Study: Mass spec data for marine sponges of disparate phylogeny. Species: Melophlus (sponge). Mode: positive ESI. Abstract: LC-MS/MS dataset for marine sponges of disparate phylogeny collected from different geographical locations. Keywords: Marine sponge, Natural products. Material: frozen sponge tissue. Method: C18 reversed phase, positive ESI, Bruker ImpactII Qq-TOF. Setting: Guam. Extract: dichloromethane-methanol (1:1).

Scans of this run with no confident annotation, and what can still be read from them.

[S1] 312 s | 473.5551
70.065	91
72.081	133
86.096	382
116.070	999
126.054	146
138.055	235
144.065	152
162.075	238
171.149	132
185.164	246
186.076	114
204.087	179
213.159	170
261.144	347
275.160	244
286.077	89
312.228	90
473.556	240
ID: Low-mass fragments fit 116.070 C5H10NO2+, 86.096 C5H12N+, 72.081 C4H10N+, 70.065 C4H8N+. No formula scored well. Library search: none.

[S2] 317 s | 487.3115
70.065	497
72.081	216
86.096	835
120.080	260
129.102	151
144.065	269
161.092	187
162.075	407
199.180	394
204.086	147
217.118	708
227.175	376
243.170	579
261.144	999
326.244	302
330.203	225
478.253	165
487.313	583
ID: Low-mass fragments fit 86.096 C5H12N+, 72.081 C4H10N+, 70.065 C4H8N+. No formula scored well. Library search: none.

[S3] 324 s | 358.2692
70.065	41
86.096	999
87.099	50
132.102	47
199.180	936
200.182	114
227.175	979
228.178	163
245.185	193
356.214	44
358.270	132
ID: C18H36N3O4+; most likely C18H35N3O4 as [M+H]+. No structure assigned. Confidence 0.98.
Assigned peaks: 70.065 = C4H8N+ | 86.096 = C5H12N+ | 132.102 = C6H14NO2+ | 199.180 = C11H23N2O+ | 227.175 = C12H23N2O2+ | 245.185 = C12H25N2O3+ | 358.270 = C18H36N3O4+ (precursor)
Candidates for C18H35N3O4 [M+H]+, with the chance of each: Leu-leu-leu, CC(C)CC(N)C(=O)NC(CC(C)C)C(=O)NC(CC(C)C)C(=O)O (0.15) | Ile-Ile-Ile, CCC(C)C(N)C(=O)NC(C(=O)NC(C(=O)O)C(C)CC)C(C)CC (0.04) | none of these (0.81)

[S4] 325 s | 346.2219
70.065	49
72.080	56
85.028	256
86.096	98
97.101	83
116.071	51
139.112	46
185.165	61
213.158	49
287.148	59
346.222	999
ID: Ion formula probably C17H32NO6+. This spectrum alone may not be enough to confirm it. Confidence 0.54.
Assigned peaks: 85.028 = C4H5O2+ | 97.101 = C7H13+ | 139.112 = C9H15O+ | 287.148 = C14H23O6+ | 346.222 = C17H32NO6+ (precursor)

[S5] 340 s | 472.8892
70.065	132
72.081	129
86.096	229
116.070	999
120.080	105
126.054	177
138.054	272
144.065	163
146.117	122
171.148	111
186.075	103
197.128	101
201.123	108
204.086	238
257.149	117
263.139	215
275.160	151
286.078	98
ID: Low-mass fragments fit 116.070 C5H10NO2+, 86.096 C5H12N+, 72.081 C4H10N+, 70.065 C4H8N+. No formula scored well. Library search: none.

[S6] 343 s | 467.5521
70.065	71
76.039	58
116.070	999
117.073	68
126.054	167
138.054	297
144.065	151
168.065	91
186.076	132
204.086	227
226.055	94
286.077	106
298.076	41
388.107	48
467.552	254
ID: Low-mass fragments fit 116.070 C5H10NO2+, 76.039 C2H6NO2+, 70.065 C4H8N+. No formula scored well. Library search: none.

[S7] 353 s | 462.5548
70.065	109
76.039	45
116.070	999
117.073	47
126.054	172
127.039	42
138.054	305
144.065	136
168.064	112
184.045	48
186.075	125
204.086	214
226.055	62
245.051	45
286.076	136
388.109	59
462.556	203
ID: Low-mass fragments fit 116.070 C5H10NO2+, 70.065 C4H8N+. No formula scored well. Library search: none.

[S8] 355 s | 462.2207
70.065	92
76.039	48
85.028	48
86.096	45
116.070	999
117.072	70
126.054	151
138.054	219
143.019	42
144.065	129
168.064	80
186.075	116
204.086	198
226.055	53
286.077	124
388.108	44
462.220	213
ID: Low-mass fragments fit 116.070 C5H10NO2+, 70.065 C4H8N+. No formula scored well. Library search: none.

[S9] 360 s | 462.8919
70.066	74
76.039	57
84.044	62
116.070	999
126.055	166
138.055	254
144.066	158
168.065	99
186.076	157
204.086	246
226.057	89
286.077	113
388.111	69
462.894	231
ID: Low-mass fragments fit 116.070 C5H10NO2+, 76.039 C2H6NO2+, 70.066 C4H8N+. No formula scored well. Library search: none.

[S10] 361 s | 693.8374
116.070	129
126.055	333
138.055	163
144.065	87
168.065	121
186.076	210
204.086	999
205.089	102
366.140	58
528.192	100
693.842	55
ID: Low-mass fragments fit 144.065 C6H10NO3+, 116.070 C5H10NO2+. No formula scored well. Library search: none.

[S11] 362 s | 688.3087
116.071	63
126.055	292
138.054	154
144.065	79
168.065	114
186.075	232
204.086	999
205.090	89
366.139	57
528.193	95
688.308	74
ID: Low-mass fragments fit 116.071 C5H10NO2+. Ranked ion formulas (unconfirmed): C32H51NO13P+, score 0.37. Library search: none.

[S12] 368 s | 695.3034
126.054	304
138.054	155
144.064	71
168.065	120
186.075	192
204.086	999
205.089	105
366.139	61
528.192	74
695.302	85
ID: Ion formula probably C33H47N2O14+. Confidence 0.51.
Assigned peaks: 138.054 = C7H8NO2+ | 144.064 = C6H10NO3+ | 168.065 = C8H10NO3+ | 186.075 = C8H12NO4+ | 204.086 = C8H14NO5+ | 366.139 = C14H24NO10+ | 695.302 = C33H47N2O14+ (precursor)

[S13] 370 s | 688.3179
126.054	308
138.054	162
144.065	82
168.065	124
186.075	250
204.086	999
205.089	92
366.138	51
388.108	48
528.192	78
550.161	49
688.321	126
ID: Ranked ion formulas (unconfirmed): C32H50NO15+, score 0.28. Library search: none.

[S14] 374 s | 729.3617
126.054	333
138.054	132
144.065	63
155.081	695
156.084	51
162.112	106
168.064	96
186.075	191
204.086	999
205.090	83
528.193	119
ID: Ion formula probably C31H57N2O17+. Confidence 0.51.
Assigned peaks: 138.054 = C7H8NO2+ | 144.065 = C6H10NO3+ | 155.081 = C7H11N2O2+ | 162.112 = C7H16NO3+ | 168.064 = C8H10NO3+ | 186.075 = C8H12NO4+ | 204.086 = C8H14NO5+ | 528.193 = C20H34NO15+

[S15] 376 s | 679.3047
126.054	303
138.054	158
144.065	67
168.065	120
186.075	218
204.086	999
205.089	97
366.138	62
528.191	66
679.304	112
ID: Ion formula probably C33H47N2O13+. Confidence 0.51.
Assigned peaks: 138.054 = C7H8NO2+ | 144.065 = C6H10NO3+ | 168.065 = C8H10NO3+ | 186.075 = C8H12NO4+ | 204.086 = C8H14NO5+ | 366.138 = C14H24NO10+ | 679.304 = C33H47N2O13+ (precursor)

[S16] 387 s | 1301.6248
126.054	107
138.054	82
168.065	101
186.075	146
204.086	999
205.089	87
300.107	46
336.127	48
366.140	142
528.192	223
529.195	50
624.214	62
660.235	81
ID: [M+H-H2O]+ of C62H98N2O28; a weak lead is Sarasinoside L, CC(=O)NC1C(OC2COC(OC3CCC4(C)C(CCC5=C6C(=O)CC(C(C)CC(=O)C=C(C)C)C6(C)CCC54O)C3(C)C)C(OC3OC(COC4OC(CO)C(O)C(O)C4OC4OC(CO)C(O)C(O)C4O)C(O)C(O)C3NC(C)=O)C2O)OC(CO)C(O)C1O or something close to it. Likely class: Steroids and steroid derivatives. Confidence 0.57.
Assigned peaks: 138.054 = C7H8NO2+ | 168.065 = C8H10NO3+ | 186.075 = C8H12NO4+ | 204.086 = C8H14NO5+ | 300.107 = C13H18NO7+ | 336.127 = C13H22NO9+ | 366.140 = C14H24NO10+

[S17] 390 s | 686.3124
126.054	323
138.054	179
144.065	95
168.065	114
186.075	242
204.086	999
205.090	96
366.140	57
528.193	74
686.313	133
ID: Ranked ion formulas (unconfirmed): C43H44NO7+, score 0.12. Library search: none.

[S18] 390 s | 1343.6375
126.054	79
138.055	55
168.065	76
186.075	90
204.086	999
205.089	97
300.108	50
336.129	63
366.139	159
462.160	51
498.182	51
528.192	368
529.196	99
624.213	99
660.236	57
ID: [M+Na]+ of C62H100N2O28; a weak lead is Sarasinoside H1/I1/O/P/Q/R, CC(=O)NC1C(OC2COC(OC3CCC4(C)C(CCC5=C6C(O)CC(C(C)CC(=O)C=C(C)C)C6(C)CCC54O)C3(C)C)C(OC3OC(COC4OC(CO)C(O)C(O)C4OC4OC(CO)C(O)C(O)C4O)C(O)C(O)C3NC(C)=O)C2O)OC(CO)C(O)C1O or something close to it. Confidence 0.65.
Assigned peaks: 138.055 = C7H8NO2+ | 168.065 = C8H10NO3+ | 186.075 = C8H12NO4+ | 300.108 = C13H18NO7+

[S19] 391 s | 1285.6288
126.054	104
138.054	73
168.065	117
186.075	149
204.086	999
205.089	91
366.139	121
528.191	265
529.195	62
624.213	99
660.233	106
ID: [M+H-H2O]+ of C62H98N2O27; a weak lead is Sarasinoside M, CC(=O)NC1C(OC2COC(OC3CCC4(C)C5=CCC6(C)C(=C(CCC4C3(C)C)O5)CCC6C(C)CC(=O)C=C(C)C)C(OC3OC(COC4OC(CO)C(O)C(O)C4OC4OC(CO)C(O)C(O)C4O)C(O)C(O)C3NC(C)=O)C2O)OC(CO)C(O)C1O or something close to it. Confidence 0.52.
Assigned peaks: 138.054 = C7H8NO2+ | 168.065 = C8H10NO3+ | 186.075 = C8H12NO4+ | 204.086 = C8H14NO5+ | 366.139 = C14H24NO10+

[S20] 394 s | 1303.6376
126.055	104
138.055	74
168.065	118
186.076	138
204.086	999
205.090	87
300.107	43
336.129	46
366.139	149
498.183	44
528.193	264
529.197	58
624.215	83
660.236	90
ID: [M+H]+ of C62H98N2O27; a weak lead is Sarasinoside M, CC(=O)NC1C(OC2COC(OC3CCC4(C)C5=CCC6(C)C(=C(CCC4C3(C)C)O5)CCC6C(C)CC(=O)C=C(C)C)C(OC3OC(COC4OC(CO)C(O)C(O)C4OC4OC(CO)C(O)C(O)C4O)C(O)C(O)C3NC(C)=O)C2O)OC(CO)C(O)C1O or something close to it. Confidence 0.52.
Assigned peaks: 138.055 = C7H8NO2+ | 168.065 = C8H10NO3+ | 186.076 = C8H12NO4+ | 204.086 = C8H14NO5+ | 300.107 = C13H18NO7+ | 336.129 = C13H22NO9+ | 366.139 = C14H24NO10+
Candidates, with the chance of each: Sarasinoside M, CC(=O)NC1C(OC2COC(OC3CCC4(C)C5=CCC6(C)C(=C(CCC4C3(C)C)O5)CCC6C(C)CC(=O)C=C(C)C)C(OC3OC(COC4OC(CO)C(O)C(O)C4OC4OC(CO)C(O)C(O)C4O)C(O)C(O)C3NC(C)=O)C2O)OC(CO)C(O)C1O as [M+H]+ (0.07) | Sarasinoside H1/I1/O/P/Q/R, CC(=O)NC1C(OC2COC(OC3CCC4(C)C(CCC5=C6C(O)CC(C(C)CC(=O)C=C(C)C)C6(C)CCC54O)C3(C)C)C(OC3OC(COC4OC(CO)C(O)C(O)C4OC4OC(CO)C(O)C(O)C4O)C(O)C(O)C3NC(C)=O)C2O)OC(CO)C(O)C1O as [M+H-H2O]+ (0.05) | none of these (0.88)

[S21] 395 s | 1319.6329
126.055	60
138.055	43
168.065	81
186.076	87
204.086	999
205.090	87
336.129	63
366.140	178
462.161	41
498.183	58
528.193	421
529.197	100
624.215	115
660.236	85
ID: The ion is C62H97N2O28+. Likely class: Steroids and steroid derivatives. What was isolated is the M+2 isotope of that ion. Confidence 0.93.

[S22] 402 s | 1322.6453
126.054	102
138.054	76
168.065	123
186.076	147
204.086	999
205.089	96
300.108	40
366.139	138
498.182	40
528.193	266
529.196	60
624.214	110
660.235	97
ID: Ion formula probably C61H100N3O28+. Confidence 0.67.
Assigned peaks: 138.054 = C7H8NO2+ | 168.065 = C8H10NO3+ | 186.076 = C8H12NO4+ | 204.086 = C8H14NO5+ | 300.108 = C13H18NO7+ | 366.139 = C14H24NO10+

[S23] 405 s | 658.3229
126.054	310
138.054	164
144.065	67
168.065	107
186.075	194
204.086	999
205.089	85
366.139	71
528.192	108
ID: Ion formula probably C28H52NO16+. Confidence 0.57.
Assigned peaks: 138.054 = C7H8NO2+ | 144.065 = C6H10NO3+ | 168.065 = C8H10NO3+ | 186.075 = C8H12NO4+ | 204.086 = C8H14NO5+ | 366.139 = C14H24NO10+ | 528.192 = C20H34NO15+
Candidates for C28H51NO16 [M+H]+, with the chance of each: CCCCCCCCOC1OC(CO)C(O)C(O)C1OC1OC(CO)C(O)C(O)C1OC1OC(CO)C(O)C(O)C1NC(C)=O (0.09) | CCCCCCCCOC1OC(COC2OC(CO)C(O)C(O)C2OC2OC(CO)C(O)C(O)C2NC(C)=O)C(O)C(O)C1O (0.05) | none of these (0.86)

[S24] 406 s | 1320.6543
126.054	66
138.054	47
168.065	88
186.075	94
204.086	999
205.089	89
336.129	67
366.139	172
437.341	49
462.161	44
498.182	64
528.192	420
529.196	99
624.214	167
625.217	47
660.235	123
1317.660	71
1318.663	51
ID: Ion formula probably C63H102NO28+. Confidence 0.70.
Assigned peaks: 138.054 = C7H8NO2+ | 168.065 = C8H10NO3+ | 186.075 = C8H12NO4+ | 204.086 = C8H14NO5+ | 336.129 = C13H22NO9+ | 366.139 = C14H24NO10+ | 437.341 = C30H45O2+ | 462.161 = C19H28NO12+

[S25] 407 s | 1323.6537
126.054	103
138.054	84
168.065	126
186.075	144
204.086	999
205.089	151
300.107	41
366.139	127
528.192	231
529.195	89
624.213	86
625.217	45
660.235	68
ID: Ion formula probably C62H101N2O28+. What was isolated is the M+2 isotope of that ion. Confidence 0.86.
